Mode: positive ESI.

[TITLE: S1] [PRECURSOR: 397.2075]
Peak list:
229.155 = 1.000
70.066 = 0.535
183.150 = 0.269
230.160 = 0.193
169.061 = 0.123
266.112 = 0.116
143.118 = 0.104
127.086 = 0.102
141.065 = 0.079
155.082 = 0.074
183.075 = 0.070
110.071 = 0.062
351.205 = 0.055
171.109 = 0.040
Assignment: Likely formula C18H28N4O6 ([M+H]+, ion C18H29N4O6+). Class: Polypeptides. (p = 0.87). Eluted at 164 s.
Structure candidates for C18H28N4O6 [M+H]+, most likely first: CCC(C)C(NC(=O)C1CCCN1C(=O)CNC(=O)C1CCC(=O)N1)C(=O)O (in silico): 0.11 | CC(C)CC(NC(=O)C1CCCN1C(=O)CNC(=O)C1CCC(=O)N1)C(=O)O (in silico): 0.03 | none of these: 0.86
Peak formulas, by exact mass: m/z 70.066 C4H8N+ | m/z 110.071 C5H8N3+ | m/z 143.118 C7H15N2O+ | m/z 155.082 C7H11N2O2+ | m/z 169.061 C7H9N2O3+ | m/z 183.150 C10H19N2O+ | m/z 229.155 C11H21N2O3+ | m/z 351.205 C17H27N4O4+ (CH2O2 lost)

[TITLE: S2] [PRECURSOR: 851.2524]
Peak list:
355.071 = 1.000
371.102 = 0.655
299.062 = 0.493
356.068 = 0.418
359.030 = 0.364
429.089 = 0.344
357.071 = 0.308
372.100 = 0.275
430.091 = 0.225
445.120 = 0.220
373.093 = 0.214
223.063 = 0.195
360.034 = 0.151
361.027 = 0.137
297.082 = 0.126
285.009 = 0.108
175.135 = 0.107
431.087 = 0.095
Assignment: Likely siloxane background ion. (p = 0.95). Eluted at 470 s.

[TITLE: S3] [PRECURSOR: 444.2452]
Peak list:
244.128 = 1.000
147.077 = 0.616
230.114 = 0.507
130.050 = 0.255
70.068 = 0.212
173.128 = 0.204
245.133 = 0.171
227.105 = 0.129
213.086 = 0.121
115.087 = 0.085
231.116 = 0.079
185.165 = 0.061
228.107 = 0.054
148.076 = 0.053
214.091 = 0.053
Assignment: Likely formula C19H33N5O7 ([M+H]+, ion C19H34N5O7+). (p = 0.95). Eluted at 86 s.
Structure candidates for C19H33N5O7 [M+H]+, most likely first: CCC(C)C(NC(=O)C(N)CO)C(=O)N1CCCC1C(=O)NC(CCC(N)=O)C(=O)O (in silico): 0.09 | CC(C)CC(NC(=O)C(N)CO)C(=O)N1CCCC1C(=O)NC(CCC(N)=O)C(=O)O (in silico): 0.06 | none of these: 0.85
Peak formulas, by exact mass: m/z 115.087 C5H11N2O+ | m/z 130.050 C5H8NO3+ | m/z 147.077 C5H11N2O3+ | m/z 148.076 C9H10NO+ | m/z 227.105 C10H15N2O4+ | m/z 230.114 C9H16N3O4+

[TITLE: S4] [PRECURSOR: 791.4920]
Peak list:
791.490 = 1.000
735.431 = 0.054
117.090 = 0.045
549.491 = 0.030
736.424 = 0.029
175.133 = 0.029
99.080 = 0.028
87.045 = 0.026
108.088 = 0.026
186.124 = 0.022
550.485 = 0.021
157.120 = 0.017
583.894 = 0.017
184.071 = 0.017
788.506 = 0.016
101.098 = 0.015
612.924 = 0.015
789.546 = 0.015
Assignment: Losses from the precursor: C4H8 to 735.431. Fragments with one fitting formula: 87.045 C4H7O2+. Eluted at 432 s.

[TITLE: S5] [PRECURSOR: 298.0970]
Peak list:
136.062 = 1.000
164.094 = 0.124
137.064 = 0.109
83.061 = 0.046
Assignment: Likely formula C11H15N5O3S ([M+H]+, ion C11H16N5O3S+). (p = 0.98). Eluted at 88 s.
Structure candidates for C11H15N5O3S [M+H]+, most likely first: 5'-methylthioadenosine, CSCC1OC(n2cnc3c(N)ncnc32)C(O)C1O: 0.26 | CC1(n2cnc3c(N)ncnc32)OC(CO)C(O)C1S: 0.03 | none of these: 0.71
Peak formulas, by exact mass: m/z 83.061 C4H7N2+ | m/z 136.062 C5H6N5+ | m/z 164.094 C7H10N5+

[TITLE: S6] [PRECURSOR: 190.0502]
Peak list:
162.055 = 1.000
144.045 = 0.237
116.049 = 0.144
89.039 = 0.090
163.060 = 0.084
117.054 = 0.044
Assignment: Likely Kynurenic acid, O=C(O)c1cc(=O)c2ccccc2[nH]1 (C10H7NO3, [M+H]+). Class: Quinolines and derivatives. (p = 0.79). Eluted at 107 s.
Structure candidates for C10H7NO3 [M+H]+, most likely first: Kynurenic acid, O=C(O)c1cc(=O)c2ccccc2[nH]1: 0.79 | 8-hydroxy-2-quinolinecarboxylic acid, O=C(O)c1ccc2cccc(O)c2n1: 0.05 | none of these: 0.16
Peak formulas, by exact mass: m/z 89.039 C7H5+ | m/z 144.045 C9H6NO+ (CH2O2 lost) | m/z 162.055 C9H8NO2+ (CO lost)

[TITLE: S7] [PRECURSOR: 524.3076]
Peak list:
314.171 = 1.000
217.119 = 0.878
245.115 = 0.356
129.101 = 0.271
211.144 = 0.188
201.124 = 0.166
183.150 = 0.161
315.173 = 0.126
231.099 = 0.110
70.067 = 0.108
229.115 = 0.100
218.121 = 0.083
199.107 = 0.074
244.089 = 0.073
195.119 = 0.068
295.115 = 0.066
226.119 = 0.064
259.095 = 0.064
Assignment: Likely formula C25H41N5O7 ([M+H]+, ion C25H42N5O7+). Class: Polypeptides. (p = 0.93). Eluted at 154 s.
Structure candidates for C25H41N5O7 [M+H]+, most likely first: CCC(C)C(NC(=O)C1CCCN1)C(=O)N1CCCC1C(=O)N1CCCC1C(=O)NC(C(=O)O)C(C)O (in silico): 0.13 | none of these: 0.87
Peak formulas, by exact mass: m/z 183.150 C10H19N2O+ | m/z 195.119 C15H15+ | m/z 201.124 C9H17N2O3+ | m/z 217.119 C9H17N2O4+ | m/z 226.119 C10H16N3O3+ | m/z 229.115 C5H17N4O6+ | m/z 231.099 C9H15N2O5+ | m/z 245.115 C10H17N2O5+ | m/z 259.095 C10H15N2O6+

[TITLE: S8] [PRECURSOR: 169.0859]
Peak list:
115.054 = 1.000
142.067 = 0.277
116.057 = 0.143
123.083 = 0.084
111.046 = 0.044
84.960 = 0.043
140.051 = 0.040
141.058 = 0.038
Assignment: Losses from the precursor: 3 H2O to 115.054. Formula candidates: C9H13O3+ (score 0.49, explains 33%). Eluted at 155 s.

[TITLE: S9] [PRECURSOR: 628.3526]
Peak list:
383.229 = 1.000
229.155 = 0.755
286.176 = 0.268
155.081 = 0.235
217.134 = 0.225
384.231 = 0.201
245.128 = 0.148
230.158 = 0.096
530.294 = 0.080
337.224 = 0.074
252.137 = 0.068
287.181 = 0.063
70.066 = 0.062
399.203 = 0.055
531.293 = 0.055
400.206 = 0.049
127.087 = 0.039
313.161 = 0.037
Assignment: Best ion formula, uncertain: C32H47N6O7+. The selected precursor is its M+1 isotope peak. (p = 0.71). Eluted at 189 s.

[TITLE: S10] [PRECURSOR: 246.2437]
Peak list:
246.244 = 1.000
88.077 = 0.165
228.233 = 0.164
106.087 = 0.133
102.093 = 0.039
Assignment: The ion is C14H32NO2+. Class: Fatty Acyls. (p = 1.00). Eluted at 225 s.
Peak formulas, by exact mass: m/z 228.233 C14H30NO+ (H2O lost) | m/z 246.244 precursor

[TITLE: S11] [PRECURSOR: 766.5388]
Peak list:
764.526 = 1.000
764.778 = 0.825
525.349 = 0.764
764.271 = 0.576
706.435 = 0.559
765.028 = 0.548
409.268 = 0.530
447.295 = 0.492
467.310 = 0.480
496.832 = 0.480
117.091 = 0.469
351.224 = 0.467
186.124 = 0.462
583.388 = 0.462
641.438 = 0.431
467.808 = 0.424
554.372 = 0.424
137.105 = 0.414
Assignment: Best ion formula, uncertain: C43H77NO8P+. Eluted at 500 s.

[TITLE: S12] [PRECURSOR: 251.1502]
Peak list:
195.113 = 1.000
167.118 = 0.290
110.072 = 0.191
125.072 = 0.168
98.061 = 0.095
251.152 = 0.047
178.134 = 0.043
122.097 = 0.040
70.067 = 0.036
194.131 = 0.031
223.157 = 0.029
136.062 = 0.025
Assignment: Likely formula C12H18N4O2 ([M+H]+, ion C12H19N4O2+). Class: Carboxylic acids and derivatives. (p = 0.84). Eluted at 28 s.
Structure candidates for C12H18N4O2 [M+H]+, most likely first: Cyclo(histidyl-leucyl), CC(C)CC1NC(=O)C(Cc2cnc[nH]2)NC1=O: 0.37 | none of these: 0.63
Peak formulas, by exact mass: m/z 98.061 C5H8NO+ | m/z 110.072 C5H8N3+ | m/z 122.097 C8H12N+ | m/z 125.072 C6H9N2O+ | m/z 167.118 C9H15N2O+ (C3H4N2O lost) | m/z 178.134 C10H16N3+ (C2H3NO2 lost) | m/z 195.113 C10H15N2O2+ (C2H4N2 lost) | m/z 251.152 precursor

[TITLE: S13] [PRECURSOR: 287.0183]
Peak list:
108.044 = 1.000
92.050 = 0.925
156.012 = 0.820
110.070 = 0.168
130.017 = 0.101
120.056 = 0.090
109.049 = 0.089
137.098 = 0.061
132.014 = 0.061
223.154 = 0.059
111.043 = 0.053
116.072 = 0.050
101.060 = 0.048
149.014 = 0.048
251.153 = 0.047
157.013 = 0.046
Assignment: Tentatively Sulfachloropyridazine, Nc1ccc(S(=O)(=O)Nc2ccc(Cl)nn2)cc1 (C10H9ClN4O2S, [M+H]+). The selected precursor is its M+2 isotope peak. (p = 0.68). Eluted at 178 s.

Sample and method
Organism: Akkermansia muciniphila
Mass spectrometer: impact HD
Extract: methanol-water (4:1)
Project: Akkermansia muciniphila BGC cloned vector
Repository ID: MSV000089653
